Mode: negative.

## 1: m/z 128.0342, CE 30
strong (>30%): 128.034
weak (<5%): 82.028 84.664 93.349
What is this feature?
Composition C5H6NO3-; not identified further. This scan alone may not settle the call. RT = 14.1 min

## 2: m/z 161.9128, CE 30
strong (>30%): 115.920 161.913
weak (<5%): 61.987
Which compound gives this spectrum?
Reads as inorganic or metal-containing ion. This scan alone may not settle the call. RT = 14.2 min

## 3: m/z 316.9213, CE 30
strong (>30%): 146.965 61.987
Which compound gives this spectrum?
Reads as salt cluster ion (N4O12Na3-). This scan alone may not settle the call. RT = 14.2 min

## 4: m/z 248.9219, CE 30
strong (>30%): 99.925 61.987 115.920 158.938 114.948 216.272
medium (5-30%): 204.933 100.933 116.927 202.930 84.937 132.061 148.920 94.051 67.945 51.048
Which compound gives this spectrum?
Reads as inorganic or metal-containing ion. RT = 14.2 min

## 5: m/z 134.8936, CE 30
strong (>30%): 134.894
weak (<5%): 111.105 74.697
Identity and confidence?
Reads as inorganic or metal-containing ion. This scan alone may not settle the call. RT = 14.2 min

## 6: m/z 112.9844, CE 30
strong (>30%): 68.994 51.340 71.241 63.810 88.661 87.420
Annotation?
Composition C2F3O2-; not identified further. This scan alone may not settle the call. Some main peaks are unassigned, so the spectrum may be mixed. RT = 14.3 min

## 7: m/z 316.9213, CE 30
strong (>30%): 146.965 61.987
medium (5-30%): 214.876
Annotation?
Reads as inorganic or metal-containing ion. RT = 14.3 min

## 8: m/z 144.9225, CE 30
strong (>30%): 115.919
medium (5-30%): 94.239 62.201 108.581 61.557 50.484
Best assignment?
Reads as inorganic or metal-containing ion. This scan alone may not settle the call. RT = 14.3 min

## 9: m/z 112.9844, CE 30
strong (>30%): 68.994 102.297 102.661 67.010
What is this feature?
Composition C2F3O2-; not identified further. This scan alone may not settle the call. Some main peaks are unassigned, so the spectrum may be mixed. RT = 14.3 min

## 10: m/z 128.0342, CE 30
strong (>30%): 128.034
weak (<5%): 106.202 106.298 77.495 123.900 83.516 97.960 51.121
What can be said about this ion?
Composition C5H6NO3-; not identified further. This scan alone may not settle the call. RT = 14.4 min

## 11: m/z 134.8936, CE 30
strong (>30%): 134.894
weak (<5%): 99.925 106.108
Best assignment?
Reads as inorganic or metal-containing ion. RT = 14.4 min

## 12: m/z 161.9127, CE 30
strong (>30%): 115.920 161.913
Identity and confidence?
Reads as inorganic or metal-containing ion. This scan alone may not settle the call. RT = 14.4 min

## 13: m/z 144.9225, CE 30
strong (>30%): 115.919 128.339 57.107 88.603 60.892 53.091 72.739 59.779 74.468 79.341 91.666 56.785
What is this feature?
Reads as inorganic or metal-containing ion. This scan alone may not settle the call. RT = 14.4 min

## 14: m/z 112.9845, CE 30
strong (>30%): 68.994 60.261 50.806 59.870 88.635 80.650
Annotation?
Composition C2F3O2-; not identified further. This scan alone may not settle the call. Some main peaks are unassigned, so the spectrum may be mixed. RT = 14.4 min

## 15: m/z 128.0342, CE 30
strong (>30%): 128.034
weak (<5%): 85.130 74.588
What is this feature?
Best ion formula, uncertain: C5H6NO3-. This scan alone may not settle the call. RT = 14.4 min

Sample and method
Species: Arabidopsis thaliana
Acquired on: Thermo Q Exactive HF hybrid Orbitrap
Sample: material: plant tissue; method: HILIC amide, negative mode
Title: Arabidopsis Nit1 knockout metabolomics
